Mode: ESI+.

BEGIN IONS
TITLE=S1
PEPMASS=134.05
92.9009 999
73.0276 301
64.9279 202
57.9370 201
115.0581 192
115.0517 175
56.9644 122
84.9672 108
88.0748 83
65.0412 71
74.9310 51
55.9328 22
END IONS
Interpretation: Likely inorganic or metal-containing ion. A better scan would help confirm this. Retention time: 8.1 min.

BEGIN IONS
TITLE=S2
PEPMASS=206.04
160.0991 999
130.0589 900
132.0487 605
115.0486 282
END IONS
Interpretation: Likely inorganic or metal-containing ion. A better scan would help confirm this. Retention time: 8.0 min.

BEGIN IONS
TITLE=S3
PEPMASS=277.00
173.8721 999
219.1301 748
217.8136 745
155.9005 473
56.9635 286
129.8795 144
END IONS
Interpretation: Likely inorganic or metal-containing ion. A better scan would help confirm this. Retention time: 8.0 min.

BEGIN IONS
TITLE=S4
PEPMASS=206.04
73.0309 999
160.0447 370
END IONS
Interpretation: Likely inorganic or metal-containing ion. A better scan would help confirm this. Retention time: 8.0 min.

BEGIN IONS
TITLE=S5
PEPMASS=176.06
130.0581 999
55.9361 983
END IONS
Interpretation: Likely inorganic or metal-containing ion. A better scan would help confirm this. Retention time: 8.0 min.

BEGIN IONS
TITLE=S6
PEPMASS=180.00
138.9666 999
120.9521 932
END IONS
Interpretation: Likely inorganic or metal-containing ion. A better scan would help confirm this. Retention time: 8.0 min.

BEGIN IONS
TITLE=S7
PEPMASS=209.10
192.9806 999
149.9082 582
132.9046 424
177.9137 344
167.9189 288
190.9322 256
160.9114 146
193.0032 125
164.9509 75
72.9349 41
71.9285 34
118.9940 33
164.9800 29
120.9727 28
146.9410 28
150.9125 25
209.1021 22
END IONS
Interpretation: Likely inorganic or metal-containing ion. The spectrum may be mixed. Retention time: 8.0 min.

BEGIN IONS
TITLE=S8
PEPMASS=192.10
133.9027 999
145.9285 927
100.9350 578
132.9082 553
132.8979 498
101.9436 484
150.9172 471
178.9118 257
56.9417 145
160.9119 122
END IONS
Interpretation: Likely inorganic or metal-containing ion. A better scan would help confirm this. Retention time: 8.0 min.

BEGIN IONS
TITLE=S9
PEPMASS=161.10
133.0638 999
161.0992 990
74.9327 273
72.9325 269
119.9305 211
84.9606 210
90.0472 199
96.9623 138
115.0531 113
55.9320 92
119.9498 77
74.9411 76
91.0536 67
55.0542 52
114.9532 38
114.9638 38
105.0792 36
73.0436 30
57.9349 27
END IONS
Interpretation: Likely inorganic or metal-containing ion. A better scan would help confirm this. Retention time: 8.0 min.

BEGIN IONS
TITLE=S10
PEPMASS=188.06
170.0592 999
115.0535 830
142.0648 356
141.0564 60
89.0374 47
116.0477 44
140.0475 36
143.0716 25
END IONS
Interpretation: Likely inorganic or metal-containing ion. A better scan would help confirm this. Retention time: 8.1 min.

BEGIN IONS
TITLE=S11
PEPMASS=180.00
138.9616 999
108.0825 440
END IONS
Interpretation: Likely inorganic or metal-containing ion. A better scan would help confirm this. Retention time: 8.1 min.

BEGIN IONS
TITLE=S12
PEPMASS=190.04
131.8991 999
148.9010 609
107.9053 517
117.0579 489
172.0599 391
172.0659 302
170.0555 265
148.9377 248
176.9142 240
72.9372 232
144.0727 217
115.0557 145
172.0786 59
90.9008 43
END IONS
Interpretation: Likely inorganic or metal-containing ion. A better scan would help confirm this. Retention time: 8.1 min.

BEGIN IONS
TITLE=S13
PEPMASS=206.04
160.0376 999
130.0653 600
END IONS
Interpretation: Likely inorganic or metal-containing ion. A better scan would help confirm this. Retention time: 8.1 min.

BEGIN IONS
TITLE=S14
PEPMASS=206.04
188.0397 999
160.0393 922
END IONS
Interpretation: Likely inorganic or metal-containing ion. A better scan would help confirm this. The spectrum may be mixed. Retention time: 7.9 min.

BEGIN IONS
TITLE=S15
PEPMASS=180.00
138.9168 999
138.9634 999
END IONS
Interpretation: Likely inorganic or metal-containing ion. A better scan would help confirm this. Retention time: 8.1 min.

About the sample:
Acquired on: ABI Sciex 5600 TripleTOF
Study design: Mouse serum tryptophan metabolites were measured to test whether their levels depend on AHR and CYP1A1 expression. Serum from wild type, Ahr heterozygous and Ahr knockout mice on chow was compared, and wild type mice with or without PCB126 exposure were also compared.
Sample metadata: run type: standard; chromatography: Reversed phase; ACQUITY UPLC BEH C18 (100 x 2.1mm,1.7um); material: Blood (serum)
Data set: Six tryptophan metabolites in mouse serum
